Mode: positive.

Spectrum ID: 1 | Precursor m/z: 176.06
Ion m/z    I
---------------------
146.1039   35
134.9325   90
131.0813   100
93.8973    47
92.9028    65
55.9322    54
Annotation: Reads as inorganic or metal-containing ion. A better scan would help confirm this. Confidence 0.78. Eluted at 18.5 min.

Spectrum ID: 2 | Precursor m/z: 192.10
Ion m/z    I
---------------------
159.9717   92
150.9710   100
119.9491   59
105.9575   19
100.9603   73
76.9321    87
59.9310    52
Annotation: Reads as inorganic or metal-containing ion. A better scan would help confirm this. Confidence 0.78. Eluted at 19.0 min.

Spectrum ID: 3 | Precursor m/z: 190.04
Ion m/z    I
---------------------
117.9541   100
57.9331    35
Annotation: Reads as inorganic or metal-containing ion. A better scan would help confirm this. Confidence 0.78. Eluted at 18.4 min.

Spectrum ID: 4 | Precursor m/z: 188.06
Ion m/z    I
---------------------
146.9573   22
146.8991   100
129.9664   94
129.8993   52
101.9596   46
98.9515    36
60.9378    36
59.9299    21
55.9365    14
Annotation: Reads as inorganic or metal-containing ion. A better scan would help confirm this. Confidence 0.78. Eluted at 18.9 min.

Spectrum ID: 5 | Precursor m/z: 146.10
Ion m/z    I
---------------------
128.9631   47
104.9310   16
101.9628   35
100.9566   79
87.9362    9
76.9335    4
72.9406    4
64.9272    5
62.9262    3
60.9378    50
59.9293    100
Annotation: Reads as inorganic or metal-containing ion. Confidence 0.80. Eluted at 18.7 min.

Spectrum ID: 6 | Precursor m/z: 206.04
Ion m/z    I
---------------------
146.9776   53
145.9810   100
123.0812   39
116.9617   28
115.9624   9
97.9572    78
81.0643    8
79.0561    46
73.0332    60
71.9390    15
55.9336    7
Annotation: Reads as inorganic or metal-containing ion. A better scan would help confirm this. Confidence 0.78. Eluted at 18.9 min.

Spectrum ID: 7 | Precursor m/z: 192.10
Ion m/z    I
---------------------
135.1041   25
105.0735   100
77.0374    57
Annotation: Reads as inorganic or metal-containing ion. A better scan would help confirm this. Confidence 0.78. Eluted at 18.7 min.

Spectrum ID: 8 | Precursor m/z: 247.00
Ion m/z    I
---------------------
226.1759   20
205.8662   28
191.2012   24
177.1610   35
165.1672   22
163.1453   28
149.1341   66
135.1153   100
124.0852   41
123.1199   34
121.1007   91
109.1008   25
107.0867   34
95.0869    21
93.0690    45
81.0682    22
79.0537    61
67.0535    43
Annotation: Reads as inorganic or metal-containing ion. A better scan would help confirm this. Confidence 0.78. Eluted at 18.9 min.

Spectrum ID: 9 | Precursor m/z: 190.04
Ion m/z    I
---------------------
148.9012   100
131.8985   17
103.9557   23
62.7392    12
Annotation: Reads as inorganic or metal-containing ion. A better scan would help confirm this. Confidence 0.78. Eluted at 18.7 min.

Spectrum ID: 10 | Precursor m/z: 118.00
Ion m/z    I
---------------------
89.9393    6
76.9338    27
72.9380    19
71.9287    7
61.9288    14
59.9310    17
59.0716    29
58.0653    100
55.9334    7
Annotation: Reads as inorganic or metal-containing ion. A better scan would help confirm this. Confidence 0.78. Eluted at 18.3 min.

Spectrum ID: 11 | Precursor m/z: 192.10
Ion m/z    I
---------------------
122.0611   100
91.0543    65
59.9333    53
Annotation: Reads as inorganic or metal-containing ion. A better scan would help confirm this. Confidence 0.78. Eluted at 18.4 min.

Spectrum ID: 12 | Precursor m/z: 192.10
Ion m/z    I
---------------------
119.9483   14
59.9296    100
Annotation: Reads as inorganic or metal-containing ion. A better scan would help confirm this. Confidence 0.78. Eluted at 18.2 min.

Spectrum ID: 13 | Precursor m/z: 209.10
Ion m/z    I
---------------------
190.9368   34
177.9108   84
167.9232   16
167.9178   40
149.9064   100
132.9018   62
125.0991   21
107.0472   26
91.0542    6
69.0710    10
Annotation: Reads as inorganic or metal-containing ion. Confidence 0.80. Eluted at 18.3 min.

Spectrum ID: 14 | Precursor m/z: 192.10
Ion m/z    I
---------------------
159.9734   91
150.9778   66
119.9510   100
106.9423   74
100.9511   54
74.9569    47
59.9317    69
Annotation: Reads as inorganic or metal-containing ion. A better scan would help confirm this. Confidence 0.78. Eluted at 18.2 min.

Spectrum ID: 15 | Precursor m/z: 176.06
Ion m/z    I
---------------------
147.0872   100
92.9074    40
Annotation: Reads as inorganic or metal-containing ion. A better scan would help confirm this. Confidence 0.78. Eluted at 19.1 min.

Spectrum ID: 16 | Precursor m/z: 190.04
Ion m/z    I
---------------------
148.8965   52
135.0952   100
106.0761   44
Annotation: Reads as inorganic or metal-containing ion. A better scan would help confirm this. Confidence 0.78. Eluted at 18.4 min.

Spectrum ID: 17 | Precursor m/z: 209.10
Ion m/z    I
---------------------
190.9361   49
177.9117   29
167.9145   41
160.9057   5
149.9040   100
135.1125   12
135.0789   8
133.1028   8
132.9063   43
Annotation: Reads as inorganic or metal-containing ion. Confidence 0.80. Eluted at 18.7 min.

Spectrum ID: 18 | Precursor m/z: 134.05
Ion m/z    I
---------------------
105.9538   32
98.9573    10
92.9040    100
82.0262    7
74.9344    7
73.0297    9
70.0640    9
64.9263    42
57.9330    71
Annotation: Reads as inorganic or metal-containing ion. Confidence 0.80. Eluted at 18.5 min.

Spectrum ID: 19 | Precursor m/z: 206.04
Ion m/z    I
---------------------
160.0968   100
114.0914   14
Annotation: Reads as inorganic or metal-containing ion. A better scan would help confirm this. Confidence 0.78. Eluted at 18.6 min.

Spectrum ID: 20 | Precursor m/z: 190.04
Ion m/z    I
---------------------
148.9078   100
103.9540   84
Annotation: Reads as inorganic or metal-containing ion. A better scan would help confirm this. Confidence 0.78. Eluted at 18.7 min.

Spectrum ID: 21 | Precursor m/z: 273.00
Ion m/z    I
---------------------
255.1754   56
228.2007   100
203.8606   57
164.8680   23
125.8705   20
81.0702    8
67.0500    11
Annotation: Reads as inorganic or metal-containing ion. A better scan would help confirm this. Confidence 0.78. Eluted at 18.5 min.

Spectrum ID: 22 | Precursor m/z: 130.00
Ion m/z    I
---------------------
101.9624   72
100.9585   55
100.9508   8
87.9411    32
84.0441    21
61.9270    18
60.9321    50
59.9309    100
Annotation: Reads as inorganic or metal-containing ion. Confidence 0.80. Eluted at 18.5 min.

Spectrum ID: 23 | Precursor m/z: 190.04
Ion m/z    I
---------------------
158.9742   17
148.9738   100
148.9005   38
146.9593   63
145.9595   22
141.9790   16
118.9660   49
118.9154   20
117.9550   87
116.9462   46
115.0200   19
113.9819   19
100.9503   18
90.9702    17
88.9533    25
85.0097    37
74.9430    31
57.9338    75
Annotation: Reads as inorganic or metal-containing ion. A better scan would help confirm this. Confidence 0.78. Eluted at 18.9 min.

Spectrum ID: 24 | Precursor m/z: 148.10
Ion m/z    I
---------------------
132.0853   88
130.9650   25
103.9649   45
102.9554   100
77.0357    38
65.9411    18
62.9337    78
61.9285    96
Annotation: Reads as inorganic or metal-containing ion. Confidence 0.80. Eluted at 18.7 min.

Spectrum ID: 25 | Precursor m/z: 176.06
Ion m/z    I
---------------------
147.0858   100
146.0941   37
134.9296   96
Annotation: Reads as inorganic or metal-containing ion. A better scan would help confirm this. Confidence 0.78. Eluted at 19.0 min.

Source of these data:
Organism: Mus musculus
Instrument: ABI Sciex 5600 TripleTOF
Run details: material: serum; genotype: Ahr heterozygous (Ahr+/-); treatment: none (chow diet); chromatography: Reversed phase; ACQUITY UPLC BEH C18 (100 x 2.1mm,1.7um)
Data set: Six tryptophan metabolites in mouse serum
